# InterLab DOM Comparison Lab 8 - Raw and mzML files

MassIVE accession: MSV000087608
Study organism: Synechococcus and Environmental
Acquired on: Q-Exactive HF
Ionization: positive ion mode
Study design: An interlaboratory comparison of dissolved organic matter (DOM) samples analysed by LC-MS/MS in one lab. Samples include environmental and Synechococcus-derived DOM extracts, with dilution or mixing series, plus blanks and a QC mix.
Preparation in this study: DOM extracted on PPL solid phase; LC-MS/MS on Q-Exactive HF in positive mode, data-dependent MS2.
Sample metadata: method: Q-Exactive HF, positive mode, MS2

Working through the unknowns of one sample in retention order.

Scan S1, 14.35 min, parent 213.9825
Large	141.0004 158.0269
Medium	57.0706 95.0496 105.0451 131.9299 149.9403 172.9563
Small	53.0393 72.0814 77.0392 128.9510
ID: No confident formula. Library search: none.

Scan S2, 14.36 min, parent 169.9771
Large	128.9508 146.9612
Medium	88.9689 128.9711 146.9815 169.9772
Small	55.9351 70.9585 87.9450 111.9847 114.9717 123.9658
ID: Likely inorganic or metal-containing ion. (p = 0.80)

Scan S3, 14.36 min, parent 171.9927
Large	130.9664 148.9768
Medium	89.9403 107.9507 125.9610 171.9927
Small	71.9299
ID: Likely inorganic or metal-containing ion. (p = 0.80)

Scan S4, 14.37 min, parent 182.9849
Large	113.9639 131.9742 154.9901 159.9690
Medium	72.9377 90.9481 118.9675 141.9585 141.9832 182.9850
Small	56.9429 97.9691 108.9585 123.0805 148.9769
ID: Likely inorganic or metal-containing ion. (p = 0.80)

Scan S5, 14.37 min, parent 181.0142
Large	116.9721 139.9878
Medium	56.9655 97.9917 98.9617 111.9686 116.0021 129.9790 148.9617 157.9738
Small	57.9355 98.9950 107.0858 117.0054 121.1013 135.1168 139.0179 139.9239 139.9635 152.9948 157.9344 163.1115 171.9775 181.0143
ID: Likely inorganic or metal-containing ion. (p = 0.80)

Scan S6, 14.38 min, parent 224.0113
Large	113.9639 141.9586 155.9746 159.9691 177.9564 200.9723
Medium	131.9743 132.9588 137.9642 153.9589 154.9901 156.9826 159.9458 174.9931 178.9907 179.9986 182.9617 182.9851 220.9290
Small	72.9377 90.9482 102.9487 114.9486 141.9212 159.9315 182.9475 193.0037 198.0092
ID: Likely inorganic or metal-containing ion. (p = 0.80)

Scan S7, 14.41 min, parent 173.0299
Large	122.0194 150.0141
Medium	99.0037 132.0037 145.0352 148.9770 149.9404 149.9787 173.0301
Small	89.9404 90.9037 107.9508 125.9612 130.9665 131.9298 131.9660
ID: Likely inorganic or metal-containing ion. A better scan would help confirm this. (p = 0.78)

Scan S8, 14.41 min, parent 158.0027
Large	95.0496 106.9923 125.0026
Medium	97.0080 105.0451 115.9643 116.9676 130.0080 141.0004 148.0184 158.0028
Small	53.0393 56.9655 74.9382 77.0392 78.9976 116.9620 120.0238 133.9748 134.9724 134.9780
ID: Losses from the precursor: CO to 130.0080. No confident formula. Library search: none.

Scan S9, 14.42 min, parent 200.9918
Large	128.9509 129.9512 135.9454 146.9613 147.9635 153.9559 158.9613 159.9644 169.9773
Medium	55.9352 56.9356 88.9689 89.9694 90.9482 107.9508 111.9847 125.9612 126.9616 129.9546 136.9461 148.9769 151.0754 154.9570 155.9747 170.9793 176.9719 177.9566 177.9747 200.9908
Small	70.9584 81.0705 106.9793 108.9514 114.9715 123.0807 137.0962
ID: Likely inorganic or metal-containing ion. (p = 0.80)

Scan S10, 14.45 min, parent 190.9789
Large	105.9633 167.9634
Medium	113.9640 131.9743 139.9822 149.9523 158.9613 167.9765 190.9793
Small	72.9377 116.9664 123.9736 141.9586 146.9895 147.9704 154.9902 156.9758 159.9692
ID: Likely inorganic or metal-containing ion. (p = 0.80)

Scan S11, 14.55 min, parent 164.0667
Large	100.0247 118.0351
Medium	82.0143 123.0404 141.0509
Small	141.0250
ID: Reads as magnesium adduct ion (MgC6H10N3O+). (p = 0.56)

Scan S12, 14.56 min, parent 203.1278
Large	97.1016 [C7H13+] 125.0962 [C8H13O+ (C2H6O3 lost)] 203.1276 [C10H19O4+ (precursor)]
Medium	55.0549 [C4H7+] 67.0549 [C5H7+] 79.0548 [C6H7+] 81.0704 [C6H9+] 83.0860 [C6H11+] 93.0703 [C7H9+] 107.0858 [C8H11+ (C2H8O4 lost)] 111.0808 [C7H11O+ (C3H8O3 lost)] 117.0699 [C9H9+ (CH10O4 lost)] 121.1016 [C9H13+ (CH6O4 lost)] 128.9510 133.1010 135.0806 [C9H11O+ (CH8O3 lost)] 143.0854 147.0802 147.1170 153.0912 [C9H13O2+ (CH6O2 lost)] 157.1011 157.1224 [C9H17O2+ (CH2O2 lost)] 161.0961 171.1014 [C9H15O3+ (CH4O lost)] 171.1207 175.0755 175.1116 185.0965 189.1121 [C9H17O4+ (CH2 lost)]
Small	83.0497 [C5H7O+] 125.9611 139.0755 [C8H11O2+ (C2H8O2 lost)] 139.1118 [C9H15O+ (CH2O2 + H2O lost)] 146.9612 159.1169 179.9561
ID: [M+H]+ of C10H18O4; a weak lead is COC(=O)CCCCCCCC(=O)O or something close to it. (p = 0.51).
Chance of each structure for C10H18O4 [M+H]+: 37% COC(=O)CCCCCCCC(=O)O | 9% Sebacic acid, O=C(O)CCCCCCCCC(=O)O | 54% not listed

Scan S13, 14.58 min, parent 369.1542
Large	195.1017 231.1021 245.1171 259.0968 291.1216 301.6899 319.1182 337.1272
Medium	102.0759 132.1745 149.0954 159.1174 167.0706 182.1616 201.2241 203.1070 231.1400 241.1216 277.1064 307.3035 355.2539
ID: Small ions: 167.0706 C9H11O3+, 159.1174 C12H15+. No confident formula. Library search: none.

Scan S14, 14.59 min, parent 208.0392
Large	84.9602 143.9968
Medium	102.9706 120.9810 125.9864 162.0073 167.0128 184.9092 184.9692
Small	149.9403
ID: Reads as calcium adduct ion (CaC7H10N3O2+). (p = 0.80)

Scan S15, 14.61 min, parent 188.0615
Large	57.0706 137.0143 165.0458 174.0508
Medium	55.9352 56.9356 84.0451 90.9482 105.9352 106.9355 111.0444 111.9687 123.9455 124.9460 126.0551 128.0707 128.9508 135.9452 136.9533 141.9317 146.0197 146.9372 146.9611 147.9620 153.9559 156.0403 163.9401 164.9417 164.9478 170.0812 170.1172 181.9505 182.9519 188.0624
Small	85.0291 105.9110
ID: Small ions: 128.0707 C6H10NO2+, 126.0551 C6H8NO2+, 111.0444 C6H7O2+. No confident formula. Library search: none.

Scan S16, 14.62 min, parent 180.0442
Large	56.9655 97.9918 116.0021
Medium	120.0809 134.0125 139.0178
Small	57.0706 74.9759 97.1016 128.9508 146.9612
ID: Reads as calcium adduct ion (CaC6H10N3O+). (p = 0.94)
